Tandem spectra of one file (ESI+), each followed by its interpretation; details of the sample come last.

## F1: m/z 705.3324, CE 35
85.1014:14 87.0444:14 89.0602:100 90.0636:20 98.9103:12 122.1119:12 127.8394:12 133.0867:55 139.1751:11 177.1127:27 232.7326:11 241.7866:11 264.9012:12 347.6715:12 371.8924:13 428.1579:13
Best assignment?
Small ions: 89.0602 C4H9O2+, 87.0444 C4H7O2+, 85.1014 C6H13+. Possible markers: 89.0602 (polyethylene glycol unit). Eluted at 15 s.

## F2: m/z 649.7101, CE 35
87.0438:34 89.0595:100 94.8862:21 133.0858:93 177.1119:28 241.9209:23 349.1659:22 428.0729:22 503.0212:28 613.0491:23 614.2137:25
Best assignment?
Small ions: 89.0595 C4H9O2+, 87.0438 C4H7O2+. Possible markers: 89.0595 (polyethylene glycol unit). Eluted at 15 s.

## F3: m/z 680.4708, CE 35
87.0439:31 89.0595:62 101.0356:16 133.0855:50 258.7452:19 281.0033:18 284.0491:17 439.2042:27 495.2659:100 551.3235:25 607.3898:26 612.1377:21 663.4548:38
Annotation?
Small ions: 89.0595 C4H9O2+, 87.0439 C4H7O2+. Possible markers: 89.0595 (polyethylene glycol unit). Eluted at 47 s.

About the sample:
Source: Homo sapiens
Mass spectrometer: Obitrap ID-X Tribrid
Study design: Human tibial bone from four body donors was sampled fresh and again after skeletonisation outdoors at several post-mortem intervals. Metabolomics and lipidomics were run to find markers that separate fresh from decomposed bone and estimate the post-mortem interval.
Run details: time: 872 days post-mortem; method: reversed-phase C18, positive ESI, lipidomics; decomposition stage: Skeletonised; material: tibial bone; clinical group: deceased body donor
Title: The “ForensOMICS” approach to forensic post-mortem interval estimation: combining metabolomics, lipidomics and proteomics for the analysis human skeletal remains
